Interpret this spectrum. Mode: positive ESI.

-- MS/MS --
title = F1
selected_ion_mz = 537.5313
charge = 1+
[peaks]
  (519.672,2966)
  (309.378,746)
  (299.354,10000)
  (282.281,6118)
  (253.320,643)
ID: The ion is C34H69N2O2+. A better scan would help confirm this. Observed at 57.5 min.

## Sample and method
Organism or sample type: Homo sapiens
MS platform: LTQ Orbitrap Velos
Study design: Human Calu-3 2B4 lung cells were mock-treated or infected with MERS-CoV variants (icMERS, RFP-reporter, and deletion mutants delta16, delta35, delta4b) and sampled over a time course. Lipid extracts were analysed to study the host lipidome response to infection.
Treatment: MERS-CoV delta16 mutant infection
Method: lipidomics, positive mode
Material: Calu-3 2B4 cells
Time: 7 hours
Dataset: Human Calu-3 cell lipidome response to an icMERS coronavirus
